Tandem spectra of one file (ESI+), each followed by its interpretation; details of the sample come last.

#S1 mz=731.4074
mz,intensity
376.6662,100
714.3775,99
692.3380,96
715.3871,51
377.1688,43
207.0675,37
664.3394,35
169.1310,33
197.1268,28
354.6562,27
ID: C35H55N8O9+; most likely C35H51N7O9 as [M+NH4]+. No structure assigned. Elutes at 218 s.
Candidates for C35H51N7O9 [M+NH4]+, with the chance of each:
- CC(C)C1NC(=O)C2CCCN2C(=O)C(C(C)C)NC(=O)C2CCCN2C(=O)C(C(C)O)NC(=O)CNC(=O)C(Cc2ccc(O)cc2)NC1=O (in silico) 10%
- something else 90%
Assigned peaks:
- m/z 714.3775 C35H52N7O9+ loss of NH3
- m/z 207.0675 C12H7N4+

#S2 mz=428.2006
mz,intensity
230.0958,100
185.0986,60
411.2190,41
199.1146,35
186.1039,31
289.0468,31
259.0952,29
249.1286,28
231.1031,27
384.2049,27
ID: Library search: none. No confident formula. Elutes at 181 s.

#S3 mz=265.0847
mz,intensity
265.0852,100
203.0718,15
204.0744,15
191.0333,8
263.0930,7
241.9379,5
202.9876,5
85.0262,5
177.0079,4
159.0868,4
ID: The ion is C15H14NaO3+. This ion alone may not settle the call. Elutes at 161 s.

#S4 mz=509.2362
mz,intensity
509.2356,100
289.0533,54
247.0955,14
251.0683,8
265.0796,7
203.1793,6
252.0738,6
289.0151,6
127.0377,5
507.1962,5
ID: Ion formula probably C24H38NaO10+. Elutes at 190 s.
Assigned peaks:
- m/z 509.2356 C24H38NaO10+ precursor
- m/z 289.0151 C8H10NaO10+
- m/z 203.1793 C15H23+

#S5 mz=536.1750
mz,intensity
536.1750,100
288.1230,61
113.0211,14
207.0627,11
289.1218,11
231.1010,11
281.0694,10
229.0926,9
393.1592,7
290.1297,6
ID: Ion formula probably C23H31NNaO12+. This scan alone may not settle the call. Elutes at 199 s.
Assigned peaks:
- m/z 536.1750 C23H31NNaO12+ precursor
- m/z 229.0926 C7H17O8+
- m/z 207.0627 C9H12NaO4+
- m/z 113.0211 C3H6NaO3+

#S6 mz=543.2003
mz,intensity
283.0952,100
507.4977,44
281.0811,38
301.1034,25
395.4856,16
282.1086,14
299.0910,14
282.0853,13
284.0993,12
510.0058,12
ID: The ion is C30H32NaO8+. This scan alone may not settle the call. Elutes at 238 s.
Assigned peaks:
- m/z 301.1034 C15H18NaO5+

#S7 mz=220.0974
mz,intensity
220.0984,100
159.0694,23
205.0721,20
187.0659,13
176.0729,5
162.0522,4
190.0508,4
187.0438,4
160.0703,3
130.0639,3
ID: The ion is C12H14NO3+. This scan alone may not settle the call. Elutes at 230 s.
Assigned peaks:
- m/z 220.0984 C12H14NO3+ precursor
- m/z 190.0508 C10H8NO3+ loss of C2H6
- m/z 130.0639 C9H8N+ loss of C3H6O3

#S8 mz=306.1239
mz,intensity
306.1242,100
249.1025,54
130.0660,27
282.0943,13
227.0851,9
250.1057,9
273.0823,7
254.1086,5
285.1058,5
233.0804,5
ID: C18H16N3O2+; most likely C18H15N3O2 as [M+H]+. No structure assigned. This scan alone may not settle the call. Elutes at 153 s.
Assigned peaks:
- m/z 306.1242 C18H16N3O2+ precursor
- m/z 249.1025 C16H13N2O+ loss of C2H3NO
- m/z 130.0660 C9H8N+

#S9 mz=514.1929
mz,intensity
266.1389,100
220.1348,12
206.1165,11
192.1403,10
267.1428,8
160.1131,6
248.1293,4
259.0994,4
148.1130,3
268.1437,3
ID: Ion formula probably C23H32NO12+. This ion alone may not settle the call. Elutes at 198 s.
Assigned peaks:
- m/z 266.1389 C14H20NO4+
- m/z 220.1348 C13H18NO2+
- m/z 206.1165 C12H16NO2+
- m/z 192.1403 C12H18NO+
- m/z 160.1131 C11H14N+

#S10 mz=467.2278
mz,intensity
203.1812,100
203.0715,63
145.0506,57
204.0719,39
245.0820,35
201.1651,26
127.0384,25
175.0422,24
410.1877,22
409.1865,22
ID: Ion formula probably C24H35O9+. Elutes at 209 s.
Assigned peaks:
- m/z 409.1865 C21H29O8+ loss of C3H6O
- m/z 245.0820 C14H13O4+
- m/z 203.1812 C15H23+
- m/z 203.0715 C12H11O3+
- m/z 201.1651 C15H21+
- m/z 145.0506 C6H9O4+
- m/z 127.0384 C6H7O3+

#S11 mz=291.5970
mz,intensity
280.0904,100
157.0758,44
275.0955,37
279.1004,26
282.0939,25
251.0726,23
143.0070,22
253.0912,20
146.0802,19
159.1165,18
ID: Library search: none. No confident formula. Elutes at 179 s.

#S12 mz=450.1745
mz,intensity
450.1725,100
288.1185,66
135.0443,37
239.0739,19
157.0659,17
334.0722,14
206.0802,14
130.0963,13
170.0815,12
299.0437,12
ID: C20H29NNaO9+; most likely C20H29NO9 as [M+Na]+. No structure assigned. This scan alone may not settle the call. Elutes at 180 s.
Assigned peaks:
- m/z 450.1725 C20H29NNaO9+ precursor
- m/z 170.0815 C8H12NO3+
- m/z 157.0659 C11H9O+
- m/z 135.0443 C8H7O2+

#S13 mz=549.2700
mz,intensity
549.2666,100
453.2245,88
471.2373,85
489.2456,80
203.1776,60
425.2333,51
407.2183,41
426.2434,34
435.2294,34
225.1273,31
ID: Ion formula probably C29H41O10+. This scan alone may not settle the call. Elutes at 200 s.
Assigned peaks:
- m/z 549.2666 C29H41O10+ precursor
- m/z 489.2456 C27H37O8+ loss of C2H4O2
- m/z 471.2373 C27H35O7+ loss of C2H6O3
- m/z 453.2245 C27H33O6+ loss of C2H8O4
- m/z 425.2333 C26H33O5+
- m/z 407.2183 C26H31O4+
- m/z 225.1273 C16H17O+

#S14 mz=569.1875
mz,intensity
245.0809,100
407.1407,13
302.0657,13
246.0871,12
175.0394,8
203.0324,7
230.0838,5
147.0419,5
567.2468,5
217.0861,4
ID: C26H33O14+; most likely C26H32O14 as [M+H]+. No structure assigned. Elutes at 170 s.
Assigned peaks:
- m/z 245.0809 C14H13O4+
- m/z 217.0861 C13H13O3+
- m/z 203.0324 C11H7O4+
- m/z 175.0394 C10H7O3+

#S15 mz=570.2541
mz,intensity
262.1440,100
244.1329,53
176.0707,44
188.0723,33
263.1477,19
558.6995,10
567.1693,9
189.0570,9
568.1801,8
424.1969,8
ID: C27H40NO12+; most likely C27H39NO12 as [M+H]+. No structure assigned. Elutes at 202 s.
Assigned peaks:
- m/z 424.1969 C21H30NO8+
- m/z 262.1440 C15H20NO3+
- m/z 244.1329 C15H18NO2+
- m/z 188.0723 C11H10NO2+
- m/z 176.0707 C10H10NO2+

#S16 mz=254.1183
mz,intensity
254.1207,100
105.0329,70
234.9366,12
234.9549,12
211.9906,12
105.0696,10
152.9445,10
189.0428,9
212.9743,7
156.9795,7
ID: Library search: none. Ranked ion formulas (unconfirmed): C16H16NO2+, score 0.27. Elutes at 207 s.

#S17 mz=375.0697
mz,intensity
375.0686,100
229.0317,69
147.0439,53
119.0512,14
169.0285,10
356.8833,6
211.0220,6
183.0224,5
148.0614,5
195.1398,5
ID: C16H16NaO9+; most likely C16H16O9 as [M+Na]+. No structure assigned. This scan alone may not settle the call. Elutes at 175 s.
Candidates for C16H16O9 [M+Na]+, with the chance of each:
- COC(=O)CC(C(=O)O)C(OC(=O)C=Cc1ccc(O)cc1)C(=O)O 16%
- COC(=O)C(CC(=O)O)C(OC(=O)C=Cc1ccc(O)cc1)C(=O)O (in silico) 6%
- something else 78%
Assigned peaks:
- m/z 375.0686 C16H16NaO9+ precursor
- m/z 229.0317 C7H10NaO7+
- m/z 147.0439 C9H7O2+

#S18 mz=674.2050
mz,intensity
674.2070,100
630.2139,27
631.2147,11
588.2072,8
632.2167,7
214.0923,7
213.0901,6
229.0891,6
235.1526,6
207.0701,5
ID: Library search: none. No confident formula. Precursor loses CO2 to 630.2139, C3H2O3 to 588.2072. Elutes at 164 s.

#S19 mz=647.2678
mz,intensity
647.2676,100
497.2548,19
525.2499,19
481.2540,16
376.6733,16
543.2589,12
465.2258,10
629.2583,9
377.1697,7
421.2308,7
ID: Ion formula probably C31H44NaO13+. Elutes at 214 s.
Assigned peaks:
- m/z 647.2676 C31H44NaO13+ precursor
- m/z 629.2583 C31H42NaO12+ loss of H2O
- m/z 481.2540 C27H38NaO6+
- m/z 377.1697 C22H26NaO4+

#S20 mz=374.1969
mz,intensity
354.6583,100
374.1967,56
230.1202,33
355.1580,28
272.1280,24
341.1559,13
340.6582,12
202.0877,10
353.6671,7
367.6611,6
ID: The ion is C21H28NO5+. This scan alone may not settle the call. Some main peaks are unassigned, so the spectrum may be mixed. Elutes at 215 s.

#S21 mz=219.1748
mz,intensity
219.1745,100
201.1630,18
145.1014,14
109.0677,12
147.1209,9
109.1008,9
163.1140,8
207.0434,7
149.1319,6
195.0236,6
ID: The ion is C15H23O+. Elutes at 148 s.

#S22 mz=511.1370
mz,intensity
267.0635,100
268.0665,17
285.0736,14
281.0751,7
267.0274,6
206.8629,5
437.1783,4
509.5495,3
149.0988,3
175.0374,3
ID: Ion formula probably C28H24NaO8+. This ion alone may not settle the call. Elutes at 229 s.

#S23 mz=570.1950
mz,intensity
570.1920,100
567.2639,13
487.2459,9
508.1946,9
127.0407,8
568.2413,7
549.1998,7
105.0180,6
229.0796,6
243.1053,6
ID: Ion formula probably C27H33NNaO11+. This ion alone may not settle the call. Elutes at 185 s.
Assigned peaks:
- m/z 570.1920 C27H33NNaO11+ precursor
- m/z 508.1946 C26H31NNaO8+ loss of CH2O3
- m/z 105.0180 C3H5O4+

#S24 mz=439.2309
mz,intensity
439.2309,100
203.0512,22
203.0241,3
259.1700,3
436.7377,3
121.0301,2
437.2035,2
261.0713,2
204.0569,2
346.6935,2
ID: Ion formula probably C21H36NaO8+. Elutes at 148 s.

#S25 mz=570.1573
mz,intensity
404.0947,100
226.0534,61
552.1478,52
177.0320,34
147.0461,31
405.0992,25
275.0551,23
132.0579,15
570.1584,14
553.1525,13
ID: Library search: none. No confident formula. Precursor loses H2O to 552.1478. Elutes at 204 s.

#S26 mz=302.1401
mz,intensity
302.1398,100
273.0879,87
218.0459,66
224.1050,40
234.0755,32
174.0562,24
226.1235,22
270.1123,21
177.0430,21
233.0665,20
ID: Ion formula probably C17H20NO4+. Elutes at 197 s.

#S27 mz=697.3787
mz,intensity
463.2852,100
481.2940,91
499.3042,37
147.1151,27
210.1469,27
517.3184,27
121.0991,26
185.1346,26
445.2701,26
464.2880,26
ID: Ion formula probably C36H57O13+. This scan alone may not settle the call. Some main peaks are unassigned, so the spectrum may be mixed. Elutes at 211 s.

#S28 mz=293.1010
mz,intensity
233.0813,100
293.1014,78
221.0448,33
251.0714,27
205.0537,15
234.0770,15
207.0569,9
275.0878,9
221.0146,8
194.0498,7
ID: Ion formula probably C15H17O6+. Elutes at 199 s.
Assigned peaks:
- m/z 293.1014 C15H17O6+ precursor
- m/z 233.0813 C13H13O4+ loss of C2H4O2
- m/z 221.0448 C11H9O5+ loss of C4H8O

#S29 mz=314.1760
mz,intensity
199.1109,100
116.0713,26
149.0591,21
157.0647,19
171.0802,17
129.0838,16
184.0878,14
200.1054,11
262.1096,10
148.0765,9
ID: Ion formula probably C19H24NO3+. Elutes at 205 s.
Assigned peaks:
- m/z 200.1054 C13H14NO+
- m/z 199.1109 C14H15O+
- m/z 171.0802 C12H11O+
- m/z 157.0647 C11H9O+
- m/z 149.0591 C9H9O2+
- m/z 148.0765 C9H10NO+
- m/z 116.0713 C5H10NO2+

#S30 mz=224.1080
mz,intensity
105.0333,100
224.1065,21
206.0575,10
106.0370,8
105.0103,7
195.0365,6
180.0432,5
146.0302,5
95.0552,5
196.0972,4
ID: The ion is C15H14NO+. This scan alone may not settle the call. Elutes at 141 s.
Assigned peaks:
- m/z 224.1065 C15H14NO+ precursor
- m/z 105.0333 C7H5O+

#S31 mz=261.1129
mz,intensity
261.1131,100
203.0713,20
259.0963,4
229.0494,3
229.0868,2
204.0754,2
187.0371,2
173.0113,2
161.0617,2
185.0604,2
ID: Ion formula probably C15H17O4+. Elutes at 239 s.
Assigned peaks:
- m/z 261.1131 C15H17O4+ precursor
- m/z 229.0868 C14H13O3+ loss of CH4O
- m/z 203.0713 C12H11O3+ loss of C3H6O
- m/z 185.0604 C12H9O2+ loss of C3H8O2

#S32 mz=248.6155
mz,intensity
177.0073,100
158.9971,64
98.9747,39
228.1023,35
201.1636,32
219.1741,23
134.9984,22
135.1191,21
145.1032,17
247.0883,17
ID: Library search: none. No confident formula. Elutes at 147 s.

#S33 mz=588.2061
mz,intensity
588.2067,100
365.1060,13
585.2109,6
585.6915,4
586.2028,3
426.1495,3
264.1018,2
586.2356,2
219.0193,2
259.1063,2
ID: C27H35NNaO12+; most likely C27H35NO12 as [M+Na]+. No structure assigned. This ion alone may not settle the call. Elutes at 142 s.

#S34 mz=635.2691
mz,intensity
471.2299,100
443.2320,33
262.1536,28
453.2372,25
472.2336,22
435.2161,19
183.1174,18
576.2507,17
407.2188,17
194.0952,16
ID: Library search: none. No confident formula. Elutes at 212 s.

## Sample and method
Sample origin: Citrus sinensis
Mass spectrometer: maXis 4G
Preparation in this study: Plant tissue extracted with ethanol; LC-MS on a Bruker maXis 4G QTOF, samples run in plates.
Genotype: rootstock: Swingle
Material: Roots
Hlb disease rating: 1
Strain: Hamlin
Project: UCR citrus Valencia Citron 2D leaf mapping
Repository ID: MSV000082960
